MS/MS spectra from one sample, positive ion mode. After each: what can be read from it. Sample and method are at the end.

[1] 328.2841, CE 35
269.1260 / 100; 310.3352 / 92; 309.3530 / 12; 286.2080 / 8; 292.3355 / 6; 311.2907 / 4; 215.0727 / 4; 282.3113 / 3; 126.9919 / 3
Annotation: Best ion formula, uncertain: C19H38NO3+. A better scan would help confirm this. Much of the strong signal is not assigned to this ion. The spectrum may be mixed. Eluted at 4136 s.

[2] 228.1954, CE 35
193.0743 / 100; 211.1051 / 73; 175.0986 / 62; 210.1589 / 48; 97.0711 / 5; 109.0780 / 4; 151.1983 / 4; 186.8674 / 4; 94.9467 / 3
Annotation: Best ion formula, uncertain: C13H26NO2+. Much of the strong signal is not assigned to this ion. Eluted at 4205 s.

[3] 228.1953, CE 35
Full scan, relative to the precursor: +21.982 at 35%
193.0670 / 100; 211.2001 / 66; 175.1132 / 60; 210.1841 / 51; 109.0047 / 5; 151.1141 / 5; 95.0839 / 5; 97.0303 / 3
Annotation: Best ion formula, uncertain: C13H26NO2+. A better scan would help confirm this. Much of the strong signal is not assigned to this ion. Eluted at 4206 s.

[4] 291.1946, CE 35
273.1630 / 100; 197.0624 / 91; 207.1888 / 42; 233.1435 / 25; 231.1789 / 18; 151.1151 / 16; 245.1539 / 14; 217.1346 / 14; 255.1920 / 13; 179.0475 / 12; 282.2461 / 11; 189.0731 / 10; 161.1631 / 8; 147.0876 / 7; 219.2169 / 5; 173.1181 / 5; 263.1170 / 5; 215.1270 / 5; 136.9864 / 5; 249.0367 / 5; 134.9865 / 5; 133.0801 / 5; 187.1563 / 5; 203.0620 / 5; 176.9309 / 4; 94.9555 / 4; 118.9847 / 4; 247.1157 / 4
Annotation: Ion formula C18H27O3+; adduct and structure open. A better scan would help confirm this. Much of the strong signal is not assigned to this ion. Eluted at 4210 s.

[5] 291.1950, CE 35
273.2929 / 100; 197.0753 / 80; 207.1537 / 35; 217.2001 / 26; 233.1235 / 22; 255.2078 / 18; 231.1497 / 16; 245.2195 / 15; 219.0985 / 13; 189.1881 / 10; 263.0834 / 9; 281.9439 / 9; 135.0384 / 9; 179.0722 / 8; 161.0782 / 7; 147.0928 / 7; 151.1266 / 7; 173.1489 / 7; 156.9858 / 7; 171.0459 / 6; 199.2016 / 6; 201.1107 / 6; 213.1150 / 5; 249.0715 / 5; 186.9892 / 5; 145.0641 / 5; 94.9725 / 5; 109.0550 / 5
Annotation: Ion formula C18H27O3+; adduct and structure open. A better scan would help confirm this. Much of the strong signal is not assigned to this ion. Eluted at 4214 s.

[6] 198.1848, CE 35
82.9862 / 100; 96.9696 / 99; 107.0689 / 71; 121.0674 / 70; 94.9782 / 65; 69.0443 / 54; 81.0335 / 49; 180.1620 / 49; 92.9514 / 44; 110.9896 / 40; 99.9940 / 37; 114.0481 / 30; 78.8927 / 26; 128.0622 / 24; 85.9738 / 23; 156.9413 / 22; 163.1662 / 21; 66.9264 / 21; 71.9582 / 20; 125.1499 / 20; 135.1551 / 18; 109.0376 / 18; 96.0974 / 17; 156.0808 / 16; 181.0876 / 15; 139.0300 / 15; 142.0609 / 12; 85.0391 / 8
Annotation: Best ion formula, uncertain: C12H24NO+. Much of the strong signal is not assigned to this ion. Eluted at 4224 s.

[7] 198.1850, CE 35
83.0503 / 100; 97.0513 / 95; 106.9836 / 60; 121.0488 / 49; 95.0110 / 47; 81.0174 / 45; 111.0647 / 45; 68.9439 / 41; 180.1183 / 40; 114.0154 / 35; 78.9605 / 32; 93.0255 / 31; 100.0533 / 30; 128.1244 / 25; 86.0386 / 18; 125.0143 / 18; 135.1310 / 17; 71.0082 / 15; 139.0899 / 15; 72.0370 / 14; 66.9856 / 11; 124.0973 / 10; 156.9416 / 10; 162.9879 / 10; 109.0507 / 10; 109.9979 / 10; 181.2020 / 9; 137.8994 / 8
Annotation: Best ion formula, uncertain: C12H24NO+. Much of the strong signal is not assigned to this ion. The spectrum may be mixed. Eluted at 4228 s.

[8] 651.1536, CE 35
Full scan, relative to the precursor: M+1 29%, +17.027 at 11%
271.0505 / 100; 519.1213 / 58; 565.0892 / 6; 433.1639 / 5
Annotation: Ion formula C29H31O17+; adduct and structure open. A better scan would help confirm this. Much of the strong signal is not assigned to this ion. Eluted at 4250 s.

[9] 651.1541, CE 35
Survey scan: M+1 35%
271.1339 / 100 = C17H19O3+; 519.1376 / 62; 565.1346 / 7; 433.1367 / 7; 475.2652 / 3
Annotation: Ion formula C29H31O17+; adduct and structure open. A better scan would help confirm this. Estimated probability 0.98. Eluted at 4255 s.

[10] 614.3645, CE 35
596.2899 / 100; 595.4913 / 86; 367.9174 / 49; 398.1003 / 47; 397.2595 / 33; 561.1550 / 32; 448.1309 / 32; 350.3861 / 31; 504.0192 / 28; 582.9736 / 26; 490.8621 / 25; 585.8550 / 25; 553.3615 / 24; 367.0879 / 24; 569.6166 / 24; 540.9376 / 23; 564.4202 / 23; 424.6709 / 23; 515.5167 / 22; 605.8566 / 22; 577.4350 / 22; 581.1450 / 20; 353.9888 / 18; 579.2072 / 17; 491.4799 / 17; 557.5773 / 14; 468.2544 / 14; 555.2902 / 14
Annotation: No confident formula. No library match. The spectrum may be mixed. Eluted at 4285 s.

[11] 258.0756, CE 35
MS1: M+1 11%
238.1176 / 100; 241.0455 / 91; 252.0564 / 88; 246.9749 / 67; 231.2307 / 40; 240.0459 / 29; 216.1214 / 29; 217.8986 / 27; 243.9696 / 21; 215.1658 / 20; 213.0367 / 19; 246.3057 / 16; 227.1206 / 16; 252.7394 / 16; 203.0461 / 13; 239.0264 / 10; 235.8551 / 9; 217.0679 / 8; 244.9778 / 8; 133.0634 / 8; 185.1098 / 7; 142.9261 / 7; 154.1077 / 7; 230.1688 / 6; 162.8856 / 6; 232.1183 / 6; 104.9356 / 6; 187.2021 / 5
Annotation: Best ion formula, uncertain: C14H12NO4+. Another ion of the same compound would help confirm this. Much of the strong signal is not assigned to this ion. Eluted at 4286 s.

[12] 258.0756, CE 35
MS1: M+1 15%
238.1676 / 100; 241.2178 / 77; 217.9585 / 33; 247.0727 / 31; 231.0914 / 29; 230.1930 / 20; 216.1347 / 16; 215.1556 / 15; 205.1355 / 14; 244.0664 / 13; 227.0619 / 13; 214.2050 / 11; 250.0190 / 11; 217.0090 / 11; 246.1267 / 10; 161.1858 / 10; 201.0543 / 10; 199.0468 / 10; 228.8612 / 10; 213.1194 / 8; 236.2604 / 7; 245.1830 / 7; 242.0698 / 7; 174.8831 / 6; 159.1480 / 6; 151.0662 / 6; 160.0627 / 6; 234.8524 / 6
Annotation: Best ion formula, uncertain: C14H12NO4+. Another ion of the same compound would help confirm this. Much of the strong signal is not assigned to this ion. Eluted at 4287 s.

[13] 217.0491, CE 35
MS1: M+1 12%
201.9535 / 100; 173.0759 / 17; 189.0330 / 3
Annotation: Best ion formula, uncertain: C12H9O4+. A better scan would help confirm this. Much of the strong signal is not assigned to this ion. Eluted at 4296 s.

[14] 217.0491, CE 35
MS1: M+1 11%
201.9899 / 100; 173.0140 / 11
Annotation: Best ion formula, uncertain: C12H9O4+. A better scan would help confirm this. Much of the strong signal is not assigned to this ion. Eluted at 4298 s.

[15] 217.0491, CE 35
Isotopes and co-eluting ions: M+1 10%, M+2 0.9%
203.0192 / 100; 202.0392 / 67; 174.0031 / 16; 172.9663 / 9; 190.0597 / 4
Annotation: Best ion formula, uncertain: C12H9O4+. A better scan would help confirm this. Much of the strong signal is not assigned to this ion. Eluted at 4300 s.

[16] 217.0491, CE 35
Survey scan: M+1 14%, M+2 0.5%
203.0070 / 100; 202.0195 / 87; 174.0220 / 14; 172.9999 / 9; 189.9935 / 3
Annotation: Best ion formula, uncertain: C12H9O4+. A better scan would help confirm this. Much of the strong signal is not assigned to this ion. Eluted at 4301 s.

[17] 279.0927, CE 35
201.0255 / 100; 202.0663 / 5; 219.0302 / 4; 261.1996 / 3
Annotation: Tentative formulas, best first: C10H20N2O3PS+ (64% of fragment height). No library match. Eluted at 4317 s.

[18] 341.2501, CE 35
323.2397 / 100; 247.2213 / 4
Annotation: Precursor loses H2O to 323.2397. Tentative formulas, best first: C20H37O2S+ (37% of fragment height). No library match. Eluted at 4319 s.

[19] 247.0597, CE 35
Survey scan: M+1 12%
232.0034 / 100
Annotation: Best ion formula, uncertain: C13H11O5+. Much of the strong signal is not assigned to this ion. Eluted at 4324 s.

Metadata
Listed for the study as a whole: Petroselinum crispum, blank sample
Mass spectrometer: LTQ-FT (Thermo Fisher Scientific)
Sample metadata: cultivar: Paramount; tissue: shoot; treatment: cultivation shelf grown; organism: Petroselinum crispum
Data set: LC-MS analysis of parsley
Repository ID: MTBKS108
